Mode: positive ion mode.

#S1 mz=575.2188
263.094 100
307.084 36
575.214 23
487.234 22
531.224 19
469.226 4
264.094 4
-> Ranked ion formulas (unconfirmed): C35H31N2O6+ (score 0.48, explains 83%). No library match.

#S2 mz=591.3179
199.020 100 C6H8NaO6+
591.311 62 precursor
415.279 27 C24H40NaO4+
217.030 14 C6H10NaO7+
181.009 8 C6H6NaO5+
200.024 7
416.286 6
452.244 4
439.181 4
-> [M+Na]+ of C30H48O10; a weak lead is chenodeoxycholoyl-24-O-(beta-glucuronate), CC(CCC(=O)OC1OC(C(=O)O)C(O)C(O)C1O)C1CCC2C3C(O)CC4CC(O)CCC4(C)C3CCC12C or something close to it. Likely class: Steroids and steroid derivatives. Confidence 0.51.
Candidates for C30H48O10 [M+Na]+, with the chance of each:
  0.23 chenodeoxycholoyl-24-O-(beta-glucuronate), CC(CCC(=O)OC1OC(C(=O)O)C(O)C(O)C1O)C1CCC2C3C(O)CC4CC(O)CCC4(C)C3CCC12C
  0.07 CC(CCC(=O)O)C1CCC2C3C(O)CC4CC(OC5OC(C(=O)O)C(O)C(O)C5O)CCC4(C)C3CCC12C
  0.06 hyodeoxycholoyl-24-O-(beta-glucuronate), CC(CCC(=O)OC1OC(C(=O)O)C(O)C(O)C1O)C1CCC2C3CC(O)C4CC(O)CCC4(C)C3CCC12C
  0.05 hyodeoxycholate 6-O-(beta-glucuronate), CC(CCC(=O)O)C1CCC2C3CC(OC4OC(C(=O)O)C(O)C(O)C4O)C4CC(O)CCC4(C)C3CCC12C
  0.59 not listed

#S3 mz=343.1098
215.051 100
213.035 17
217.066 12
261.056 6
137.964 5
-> Ranked ion formulas (unconfirmed): C18H19N2O3S+ (score 0.21, explains 92%). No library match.

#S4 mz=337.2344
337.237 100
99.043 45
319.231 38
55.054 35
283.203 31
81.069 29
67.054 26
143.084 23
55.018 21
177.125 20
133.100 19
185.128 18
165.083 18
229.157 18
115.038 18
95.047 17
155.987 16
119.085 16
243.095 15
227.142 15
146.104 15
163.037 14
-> Tentative composition C20H33O4+. This spectrum alone may not be enough to confirm it.

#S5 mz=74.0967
46.066 100 C2H8N+ loss of C2H4
74.097 43 precursor
44.050 37 C2H6N+ loss of C2H6
56.935 8
42.034 7
41.038 6
-> The ion is C4H12N+. Likely class: Organonitrogen compounds. Confidence 1.00.

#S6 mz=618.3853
618.384 100 precursor
442.351 51 C25H48NO5+
85.028 9 C4H5O2+
443.355 8
60.083 4
300.141 3
-> The ion is C31H56NO11+. This scan alone may not settle the call. Confidence 0.90.

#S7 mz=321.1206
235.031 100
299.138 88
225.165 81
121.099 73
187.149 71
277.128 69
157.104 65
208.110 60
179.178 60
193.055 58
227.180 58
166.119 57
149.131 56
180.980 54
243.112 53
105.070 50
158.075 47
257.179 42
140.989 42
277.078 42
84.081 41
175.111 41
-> Fragments with one fitting formula: 105.070 C8H9+, 84.081 C5H10N+. No formula scored well. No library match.

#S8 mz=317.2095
69.070 100 C5H9+
215.141 96 C15H19O+
81.071 80 C6H9+
159.080 77 C11H11O+
299.136 68
105.069 67 C8H9+
67.054 60 C5H7+
187.148 56 C14H19+
129.068 55
119.084 55 C9H11+
183.117 51 C14H15+
145.101 48 C11H13+
169.100 46 C13H13+
93.069 46 C7H9+
117.071 45 C9H9+
229.121 44 C15H17O2+ loss of C5H12O
141.069 41 C11H9+
161.095 41 C11H13O+
55.019 34 C3H3O+
107.047 34
317.210 33 precursor
207.116 32
-> [M+H]+ of C20H28O3; best candidate, uncertain: 15-deoxy-PGJ2, CCCCCC=CC=C1C(=O)C=CC1CC=CCCCC(=O)O. Confidence 0.55.
Candidates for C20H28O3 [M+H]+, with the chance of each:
  0.55 15-deoxy-PGJ2, CCCCCC=CC=C1C(=O)C=CC1CC=CCCCC(=O)O
  0.11 15-deoxy-Delta(12,14)-prostaglandin A2, CCCCCC=CC=C1C=CC(=O)C1CC=CCCCC(=O)O
  0.06 12-deoxy-J2-IsoP, CCCCCC=CCC=CC=C1C(=O)C=CC1CCCC(=O)O
  0.28 not listed

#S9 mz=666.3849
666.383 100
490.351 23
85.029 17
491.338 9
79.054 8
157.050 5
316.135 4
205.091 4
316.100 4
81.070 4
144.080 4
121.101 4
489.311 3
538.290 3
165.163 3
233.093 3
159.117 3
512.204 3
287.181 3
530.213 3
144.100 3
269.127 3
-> Mass differences fit C6H8O6 to 490.351. Fragments with one fitting formula: 159.117 C12H15+, 121.101 C9H13+, 85.029 C4H5O2+, 81.070 C6H9+, 79.054 C6H7+. No formula scored well. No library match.

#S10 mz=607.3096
607.307 100 precursor
431.275 48 C24H40NaO5+
432.278 7
468.220 6
431.145 2
247.089 2
431.354 2
-> [M+Na]+ of C30H48O11; a weak lead is Cholic acid glucuronide, CC(CCC(=O)O)C1CCC2C3C(O)CC4CC(OC5OC(C(=O)O)C(O)C(O)C5O)CCC4(C)C3CC(O)C12C or something close to it. Confidence 0.56.
Candidates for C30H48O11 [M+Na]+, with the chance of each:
  0.19 Cholic acid glucuronide, CC(CCC(=O)O)C1CCC2C3C(O)CC4CC(OC5OC(C(=O)O)C(O)C(O)C5O)CCC4(C)C3CC(O)C12C
  0.81 not listed

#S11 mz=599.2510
299.137 100
599.248 52 precursor
581.239 17 C33H33N4O6+ loss of H2O
313.116 11
285.119 10 C11H17N4O5+
464.183 6
-> Ion C33H35N4O7+, likely [M+H]+ of C33H34N4O7; structure open. Likely class: Tetrapyrroles and derivatives. Confidence 0.78.

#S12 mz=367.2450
335.217 100 C18H32NaO4+ loss of CH4O
367.242 69 precursor
85.028 16 C4H5O2+
71.087 12
236.018 10
121.100 9
123.077 8 C6H12NaO+
195.099 8 C9H16NaO3+
254.201 7
331.190 7
117.069 7 C9H9+
279.156 6 C14H24NaO4+ loss of C5H12O
135.117 6 C10H15+
336.224 6
185.131 6
45.014 6
310.817 5
331.209 5
55.054 5 C4H7+
308.098 5
136.089 5
291.193 5
-> Tentative composition C19H36NaO5+. This spectrum alone may not be enough to confirm it. Confidence 0.62.
Candidates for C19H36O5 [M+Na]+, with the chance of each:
  0.19 bempedoic acid, CC(C)(CCCCCC(O)CCCCCC(C)(C)C(=O)O)C(=O)O
  0.81 not listed

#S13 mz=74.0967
46.065 100 C2H8N+ loss of C2H4
74.096 66 precursor
42.034 37
56.936 26
44.050 24 C2H6N+ loss of C2H6
-> Tentative composition C4H12N+. Confidence 0.50.

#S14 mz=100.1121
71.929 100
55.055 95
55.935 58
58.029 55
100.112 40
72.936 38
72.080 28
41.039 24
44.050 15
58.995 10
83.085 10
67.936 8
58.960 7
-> Ion C6H14N+, likely [M+H]+ of C6H13N; structure open. Much of the strong signal is not assigned to this ion.

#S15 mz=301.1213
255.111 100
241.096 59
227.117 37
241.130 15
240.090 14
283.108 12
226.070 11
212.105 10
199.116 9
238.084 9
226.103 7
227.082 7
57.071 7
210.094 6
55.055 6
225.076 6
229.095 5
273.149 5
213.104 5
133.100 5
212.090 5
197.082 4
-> Fragments with one fitting formula: 57.071 C4H9+, 55.055 C4H7+. No formula scored well. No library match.

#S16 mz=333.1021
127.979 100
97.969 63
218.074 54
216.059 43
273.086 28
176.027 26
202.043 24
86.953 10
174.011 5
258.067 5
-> Ranked ion formulas (unconfirmed): C15H17N4O3S+ (score 0.22, explains 78%). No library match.

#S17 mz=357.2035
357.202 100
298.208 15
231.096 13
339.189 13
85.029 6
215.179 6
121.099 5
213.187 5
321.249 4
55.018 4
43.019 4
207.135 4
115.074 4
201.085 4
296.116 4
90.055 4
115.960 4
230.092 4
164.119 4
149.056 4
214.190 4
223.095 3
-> Tentative composition C20H30NaO4+. This scan alone may not settle the call.

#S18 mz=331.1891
285.183 100 C19H25O2+ loss of CH2O2
267.174 73 C19H23O+ loss of CH2O2 + H2O
243.136 29 C16H19O2+ loss of C4H8O2
113.096 26 C7H13O+
295.225 26
277.214 24
121.101 23 C9H13+
331.187 23 precursor
225.127 23 C16H17O+
139.111 23 C9H15O+
191.106 23 C12H15O2+
215.105 22 C14H15O2+
81.070 22 C6H9+
69.071 22 C5H9+
85.101 22 C6H13+
95.086 19 C7H11+
43.055 19 C3H7+
99.080 16 C6H11O+
197.094 15 C14H13O+
185.115 14
93.070 12 C7H9+
203.106 11 C13H15O2+
-> Likely Carnosol, CC(C)c1cc2c(c(O)c1O)C13CCCC(C)(C)C1CC2OC3=O (C20H26O4, [M+H]+). Confidence 0.80.
Candidates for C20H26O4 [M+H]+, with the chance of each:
  0.80 Carnosol, CC(C)c1cc2c(c(O)c1O)C13CCCC(C)(C)C1CC2OC3=O
  0.03 CC(C)C1=CC(=O)C2=C(CCC3C(C)(C(=O)O)CCCC23C)C1=O
  0.03 CC(C)c1cc(O)c2c(c1O)C1CC3C(C)(C)CCCC23C(=O)O1
  0.14 not listed

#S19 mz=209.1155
139.038 100 C7H7O3+ loss of C5H10
153.054 81 C8H9O3+ loss of C4H8
57.070 57 C4H9+
209.118 47 precursor
135.043 45 C8H7O2+ loss of C4H10O
41.040 44 C3H5+
121.028 32 C7H5O2+ loss of C5H12O
65.039 23 C5H5+
91.055 21 C7H7+
43.018 17 C2H3O+
191.108 16 C12H15O2+ loss of H2O
123.081 14 C8H11O+ loss of C4H6O2
55.055 13 C4H7+
57.033 13 C3H5O+
108.056 10 C7H8O+•
99.079 10 C6H11O+
40.970 10
79.055 10 C6H7+
135.081 9 C9H11O+ loss of C3H6O2
149.130 9
83.083 9
107.050 8 C7H7O+
-> Ion C12H17O3+, likely [M+H]+ of C12H16O3; structure open. Confidence 0.84.

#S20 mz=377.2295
377.228 100 precursor
273.181 28 C16H26NaO2+
359.219 22 C20H32NaO4+ loss of H2O
155.030 6 C5H8NaO4+
95.085 4 C7H11+
198.136 4
131.082 4
191.103 4 C10H16NaO2+
139.035 4 C5H8NaO3+
240.990 3
105.070 3 C8H9+
110.972 3
289.173 3
130.087 3
91.056 3
313.207 3
109.065 2 C7H9O+
346.094 2
269.913 2
271.167 2
319.130 2
89.061 2
-> Tentative composition C20H34NaO5+. Confidence 0.85.
Candidates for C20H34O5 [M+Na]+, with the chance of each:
  0.10 dinoprost, CCCCCC(O)C=CC1C(O)CC(O)C1CC=CCCCC(=O)O
  0.04 6-beta-Prostaglandin I1, CCCCCC(O)C=CC1C(O)CC2OC(CCCCC(=O)O)CC21
  0.03 PGD1, CCCCCC(O)C=CC1C(=O)CC(O)C1CCCCCCC(=O)O
  0.83 not listed

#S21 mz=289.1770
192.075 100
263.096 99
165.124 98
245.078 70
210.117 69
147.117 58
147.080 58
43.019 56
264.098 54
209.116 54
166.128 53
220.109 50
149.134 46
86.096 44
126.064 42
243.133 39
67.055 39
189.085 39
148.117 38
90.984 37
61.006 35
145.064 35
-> Fragments with one fitting formula: 147.117 C11H15+, 86.096 C5H12N+, 67.055 C5H7+, 43.019 C2H3O+. No formula scored well. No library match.

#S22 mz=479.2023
287.138 100 C16H19N2O3+
299.138 97 C17H19N2O3+
479.201 48 precursor
194.081 42 C10H12NO3+
461.189 33 C23H29N2O8+ loss of H2O
451.204 32 C22H31N2O8+ loss of CO
298.128 10 C14H20NO6+
285.120 7
286.124 5
297.121 5 C17H17N2O3+
152.069 5 C8H10NO2+
436.184 5
270.115 5
450.200 5
452.203 5
464.181 4
-> Tentative composition C23H31N2O9+. Confidence 0.64.

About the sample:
Source: Homo sapiens
MS platform: 6545 Q-TOF LC/MS
Title: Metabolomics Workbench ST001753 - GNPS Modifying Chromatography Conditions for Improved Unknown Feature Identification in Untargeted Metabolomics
Keywords: GNPS
